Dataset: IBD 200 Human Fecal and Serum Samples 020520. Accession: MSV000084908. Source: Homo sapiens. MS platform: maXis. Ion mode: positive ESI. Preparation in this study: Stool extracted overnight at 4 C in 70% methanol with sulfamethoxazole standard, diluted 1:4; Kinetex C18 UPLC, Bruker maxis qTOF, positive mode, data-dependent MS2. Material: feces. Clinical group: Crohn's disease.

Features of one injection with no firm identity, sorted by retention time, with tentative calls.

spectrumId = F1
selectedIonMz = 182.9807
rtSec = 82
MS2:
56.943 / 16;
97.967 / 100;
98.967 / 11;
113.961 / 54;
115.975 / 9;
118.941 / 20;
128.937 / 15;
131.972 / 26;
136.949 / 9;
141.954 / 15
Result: Reads as inorganic or metal-containing ion.

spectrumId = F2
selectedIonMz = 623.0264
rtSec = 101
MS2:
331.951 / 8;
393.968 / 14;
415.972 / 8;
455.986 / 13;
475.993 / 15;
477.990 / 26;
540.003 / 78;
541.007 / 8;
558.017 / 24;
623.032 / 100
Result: Reads as inorganic or metal-containing ion.

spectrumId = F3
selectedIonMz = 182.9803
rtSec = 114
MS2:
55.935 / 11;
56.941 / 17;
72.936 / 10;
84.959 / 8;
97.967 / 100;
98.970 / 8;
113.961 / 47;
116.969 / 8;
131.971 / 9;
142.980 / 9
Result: Reads as inorganic or metal-containing ion.

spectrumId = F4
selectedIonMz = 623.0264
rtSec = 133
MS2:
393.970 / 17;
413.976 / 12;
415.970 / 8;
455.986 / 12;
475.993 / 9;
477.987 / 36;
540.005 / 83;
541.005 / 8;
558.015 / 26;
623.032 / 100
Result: Reads as inorganic or metal-containing ion.

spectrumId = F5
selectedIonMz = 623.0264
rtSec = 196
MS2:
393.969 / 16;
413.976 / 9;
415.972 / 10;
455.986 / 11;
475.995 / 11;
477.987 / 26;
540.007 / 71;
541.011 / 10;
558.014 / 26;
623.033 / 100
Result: Reads as inorganic or metal-containing ion.

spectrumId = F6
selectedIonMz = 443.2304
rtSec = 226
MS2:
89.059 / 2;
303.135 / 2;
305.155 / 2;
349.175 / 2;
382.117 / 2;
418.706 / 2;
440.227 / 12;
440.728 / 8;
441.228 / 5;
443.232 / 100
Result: Ion formula probably C23H31N4O5+. A better scan would help confirm this.

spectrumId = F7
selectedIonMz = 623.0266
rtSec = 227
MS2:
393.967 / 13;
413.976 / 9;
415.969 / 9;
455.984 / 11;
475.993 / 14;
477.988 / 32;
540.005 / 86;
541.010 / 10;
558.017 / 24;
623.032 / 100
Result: Reads as inorganic or metal-containing ion.

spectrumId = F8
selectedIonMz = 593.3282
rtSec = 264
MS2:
285.158 / 2;
343.163 / 59;
344.170 / 100;
345.174 / 25;
346.177 / 3;
468.249 / 21;
469.255 / 17 [C28H37O6+ (loss of C5H8N4)];
470.259 / 6;
591.317 / 2;
593.333 / 26 [C33H45N4O6+ precursor]
Result: C33H45N4O6+; most likely C33H44N4O6 as [M+H]+. No structure assigned. Likely class: Tetrapyrroles and derivatives. A better scan would help confirm this.
Possible structures for C33H44N4O6 [M+H]+ (probability): 10% CCC1=C(C)C(=O)NC1CC1=NC(=Cc2[nH]c(CC3NC(=O)C(CC)C3C)c(C)c2CCC(=O)O)C(CCC(=O)O)=C1C (in silico); 3% CCC=C(C)C(Cc1[nH]c(C=C2N=C(CC3NC(=O)C(C)=C3CC)C(C)=C2CCC(=O)O)c(CCC(=O)O)c1C)NC=O; 87% other

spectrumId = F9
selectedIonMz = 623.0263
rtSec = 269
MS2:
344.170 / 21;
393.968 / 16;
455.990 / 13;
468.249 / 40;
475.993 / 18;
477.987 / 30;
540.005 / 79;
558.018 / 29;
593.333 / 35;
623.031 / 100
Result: Reads as inorganic or metal-containing ion. A better scan would help confirm this.

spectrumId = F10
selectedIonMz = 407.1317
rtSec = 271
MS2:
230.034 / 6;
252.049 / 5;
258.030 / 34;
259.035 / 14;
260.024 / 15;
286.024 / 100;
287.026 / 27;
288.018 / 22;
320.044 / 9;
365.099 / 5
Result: Likely Amlodipine metabolite M9, CCOC(=O)c1c(COCCN)nc(C)c(C(=O)OC)c1-c1ccccc1Cl (C20H23ClN2O5, [M+H]+). Some main peaks are unassigned, so the spectrum may be mixed.

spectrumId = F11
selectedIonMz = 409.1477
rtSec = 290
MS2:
165.007 / 42 [C4H6ClN2O3+];
170.056 / 40 [C5H13ClNO3+];
206.034 / 96;
208.058 / 100;
220.048 / 63;
238.059 / 58;
248.045 / 39;
260.045 / 35 [C14H11ClNO2+ (loss of C6H15NO3)];
294.085 / 29;
334.083 / 53 [C17H17ClNO4+ from *C1=C(C(=O)OCC)C(c2ccccc2Cl)C(C(=O)OC)=C(C)N1]
Result: Best structure, with high confidence: amlodipine, CCOC(=O)C1=C(COCCN)NC(C)=C(C(=O)OC)C1c1ccccc1Cl (C20H25ClN2O5, [M+H]+).
Possible structures for C20H25ClN2O5 [M+H]+ (probability): 94% amlodipine, CCOC(=O)C1=C(COCCN)NC(C)=C(C(=O)OC)C1c1ccccc1Cl; 6% other

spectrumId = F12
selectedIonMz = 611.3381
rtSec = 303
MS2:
150.089 / 30;
168.099 / 93 [C4H14N3O4+];
169.103 / 16;
180.100 / 71;
275.172 / 49;
287.136 / 21;
293.183 / 100;
294.187 / 16;
301.153 / 35;
305.148 / 30
Result: C33H47N4O7+; most likely C33H46N4O7 as [M+H]+. No structure assigned. Likely class: Tetrapyrroles and derivatives.

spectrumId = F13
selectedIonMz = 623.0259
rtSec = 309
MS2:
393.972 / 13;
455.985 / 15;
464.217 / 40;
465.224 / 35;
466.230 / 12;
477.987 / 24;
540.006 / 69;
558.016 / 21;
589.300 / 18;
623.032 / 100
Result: Reads as inorganic or metal-containing ion. A better scan would help confirm this.

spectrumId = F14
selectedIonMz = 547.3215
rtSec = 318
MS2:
255.147 / 28;
256.149 / 7;
420.217 / 2;
422.242 / 100 [C25H32N3O3+ (loss of C7H11NO)];
423.246 / 27;
424.246 / 8;
547.325 / 14 [C32H43N4O4+ precursor]
Result: C32H43N4O4+; most likely C32H42N4O4 as [M+H]+. No structure assigned. Likely class: Tetrapyrroles and derivatives.

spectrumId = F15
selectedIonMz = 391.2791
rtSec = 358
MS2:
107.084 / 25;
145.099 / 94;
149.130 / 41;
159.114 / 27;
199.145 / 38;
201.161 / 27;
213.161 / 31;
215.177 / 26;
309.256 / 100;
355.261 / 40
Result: [M+H]+ of C24H38O4; best candidate, uncertain: 12-Ketolithocholic acid, CC(CCC(=O)O)C1CCC2C3CCC4CC(O)CCC4(C)C3CC(=O)C12C. Some main peaks are unassigned, so the spectrum may be mixed.

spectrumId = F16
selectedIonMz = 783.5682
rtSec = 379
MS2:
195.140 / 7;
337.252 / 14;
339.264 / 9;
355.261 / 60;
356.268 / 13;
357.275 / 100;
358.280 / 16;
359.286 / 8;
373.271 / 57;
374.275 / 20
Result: Ion formula probably C48H77O8+. What was isolated is the M+2 isotope of that ion.

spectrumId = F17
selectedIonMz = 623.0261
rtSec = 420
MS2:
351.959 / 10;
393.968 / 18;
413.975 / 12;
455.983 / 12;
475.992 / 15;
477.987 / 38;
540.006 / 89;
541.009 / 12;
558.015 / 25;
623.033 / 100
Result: Reads as inorganic or metal-containing ion.

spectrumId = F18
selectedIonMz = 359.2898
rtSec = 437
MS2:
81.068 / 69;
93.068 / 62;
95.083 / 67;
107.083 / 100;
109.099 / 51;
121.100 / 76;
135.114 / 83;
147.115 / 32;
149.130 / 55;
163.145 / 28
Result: [M+H-H2O]+ of C24H40O3; best candidate, uncertain: Lithocholic acid, CC(CCC(=O)O)C1CCC2C3CCC4CC(O)CCC4(C)C3CCC12C. Some main peaks are unassigned, so the spectrum may be mixed.

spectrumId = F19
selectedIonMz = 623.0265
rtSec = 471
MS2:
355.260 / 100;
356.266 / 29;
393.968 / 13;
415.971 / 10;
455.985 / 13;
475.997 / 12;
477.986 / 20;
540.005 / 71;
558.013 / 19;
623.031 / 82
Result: Reads as inorganic or metal-containing ion. A better scan would help confirm this.

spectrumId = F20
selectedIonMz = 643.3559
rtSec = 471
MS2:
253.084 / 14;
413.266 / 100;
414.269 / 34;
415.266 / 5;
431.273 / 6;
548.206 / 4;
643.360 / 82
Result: C38H52NaO7+; most likely C38H52O7 as [M+Na]+. No structure assigned.

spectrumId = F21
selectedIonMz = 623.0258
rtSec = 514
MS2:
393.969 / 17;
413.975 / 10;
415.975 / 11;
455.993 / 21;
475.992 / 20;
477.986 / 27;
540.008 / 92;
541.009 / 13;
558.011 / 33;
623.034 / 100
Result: Reads as inorganic or metal-containing ion.

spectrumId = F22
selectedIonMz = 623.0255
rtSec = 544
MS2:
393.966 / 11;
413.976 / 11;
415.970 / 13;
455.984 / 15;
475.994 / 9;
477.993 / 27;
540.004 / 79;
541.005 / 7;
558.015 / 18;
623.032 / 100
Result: Reads as inorganic or metal-containing ion. A better scan would help confirm this.

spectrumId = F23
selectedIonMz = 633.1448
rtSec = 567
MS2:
224.067 / 2;
284.993 / 2 [C3H9O15+];
356.068 / 2;
357.060 / 4;
358.070 / 3;
361.028 / 4;
373.099 / 2;
374.079 / 2;
499.297 / 2;
633.150 / 100
Result: Ion formula probably C27H30NaO16+. A better scan would help confirm this.

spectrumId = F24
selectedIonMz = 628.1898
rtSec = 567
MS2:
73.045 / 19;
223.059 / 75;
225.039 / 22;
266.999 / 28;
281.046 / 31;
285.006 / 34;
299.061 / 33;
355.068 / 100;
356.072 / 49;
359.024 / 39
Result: Reads as siloxane background ion.

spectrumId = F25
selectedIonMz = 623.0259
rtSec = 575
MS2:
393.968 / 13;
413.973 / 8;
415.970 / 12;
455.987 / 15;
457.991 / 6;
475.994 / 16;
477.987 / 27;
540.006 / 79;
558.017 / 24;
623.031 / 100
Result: Reads as inorganic or metal-containing ion.

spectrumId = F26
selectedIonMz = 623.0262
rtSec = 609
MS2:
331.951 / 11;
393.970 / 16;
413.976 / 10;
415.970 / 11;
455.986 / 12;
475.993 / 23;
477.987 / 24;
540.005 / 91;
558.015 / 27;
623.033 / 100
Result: Reads as inorganic or metal-containing ion.

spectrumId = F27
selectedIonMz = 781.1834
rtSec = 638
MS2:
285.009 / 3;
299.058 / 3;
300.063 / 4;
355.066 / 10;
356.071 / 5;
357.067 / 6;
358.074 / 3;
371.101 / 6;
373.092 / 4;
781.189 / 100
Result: Reads as siloxane background ion. A better scan would help confirm this.

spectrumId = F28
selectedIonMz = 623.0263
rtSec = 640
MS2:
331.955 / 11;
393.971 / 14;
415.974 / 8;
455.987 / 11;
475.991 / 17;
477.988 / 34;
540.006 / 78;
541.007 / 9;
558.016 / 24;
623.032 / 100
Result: Reads as inorganic or metal-containing ion.

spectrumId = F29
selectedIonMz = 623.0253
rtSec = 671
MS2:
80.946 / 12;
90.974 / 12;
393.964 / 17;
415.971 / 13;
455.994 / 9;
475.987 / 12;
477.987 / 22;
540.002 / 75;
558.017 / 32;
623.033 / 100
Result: Reads as inorganic or metal-containing ion.

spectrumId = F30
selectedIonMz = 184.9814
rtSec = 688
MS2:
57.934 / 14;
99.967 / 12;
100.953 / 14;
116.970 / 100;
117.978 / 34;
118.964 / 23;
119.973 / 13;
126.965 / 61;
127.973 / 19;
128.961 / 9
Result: Reads as inorganic or metal-containing ion.

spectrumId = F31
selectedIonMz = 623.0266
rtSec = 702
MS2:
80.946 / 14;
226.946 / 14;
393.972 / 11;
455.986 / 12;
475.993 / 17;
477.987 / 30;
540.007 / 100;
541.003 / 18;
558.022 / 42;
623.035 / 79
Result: Reads as inorganic or metal-containing ion. A better scan would help confirm this.

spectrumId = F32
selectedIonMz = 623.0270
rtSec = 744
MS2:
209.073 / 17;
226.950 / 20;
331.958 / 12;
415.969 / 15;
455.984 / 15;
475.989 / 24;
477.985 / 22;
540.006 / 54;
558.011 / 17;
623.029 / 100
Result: Reads as inorganic or metal-containing ion. A better scan would help confirm this.

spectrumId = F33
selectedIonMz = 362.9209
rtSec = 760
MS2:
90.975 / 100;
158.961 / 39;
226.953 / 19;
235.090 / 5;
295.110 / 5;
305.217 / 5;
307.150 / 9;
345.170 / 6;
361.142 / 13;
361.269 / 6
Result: Reads as inorganic or metal-containing ion.

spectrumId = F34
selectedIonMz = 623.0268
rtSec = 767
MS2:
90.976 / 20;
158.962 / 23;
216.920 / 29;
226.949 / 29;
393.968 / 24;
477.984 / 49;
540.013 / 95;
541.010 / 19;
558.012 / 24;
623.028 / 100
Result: Reads as inorganic or metal-containing ion. A better scan would help confirm this.
